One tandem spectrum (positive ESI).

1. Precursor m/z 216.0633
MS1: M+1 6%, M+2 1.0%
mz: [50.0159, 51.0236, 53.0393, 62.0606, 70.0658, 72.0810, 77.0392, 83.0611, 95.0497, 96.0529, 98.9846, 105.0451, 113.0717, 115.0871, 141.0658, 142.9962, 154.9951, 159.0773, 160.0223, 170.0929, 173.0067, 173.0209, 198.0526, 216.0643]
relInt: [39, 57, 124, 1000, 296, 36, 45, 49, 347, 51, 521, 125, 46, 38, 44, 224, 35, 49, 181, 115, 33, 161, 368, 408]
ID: [M+H]+ of C5H14NO6P, probably glycerol-3-phosphoethanolamine, NCCOP(=O)(O)OCC(O)CO. Confidence 0.87. Observed at 2.8 min. CE 57.
Annotated peaks: 216.0643 C5H15NO6P+ precursor | 198.0526 C5H13NO5P+ (H2O lost) | 173.0209 C3H10O6P+ (C2H5N lost) | 98.9846 H4O4P+ | 70.0658 C4H8N+ | 62.0606 C2H8NO+ | 53.0393 C4H5+ | 51.0236 C4H3+
Ranked candidates for C5H14NO6P [M+H]+: glycerol-3-phosphoethanolamine, NCCOP(=O)(O)OCC(O)CO 0.87 | other 0.13

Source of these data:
Instrument: Thermo Q Exactive HF hybrid Orbitrap
Material: bacterial growth medium
Treatment: Tramadolhydrochloride
Run type: medium control
Medium: Brain Heart Infusion
Dose: 20 µM
This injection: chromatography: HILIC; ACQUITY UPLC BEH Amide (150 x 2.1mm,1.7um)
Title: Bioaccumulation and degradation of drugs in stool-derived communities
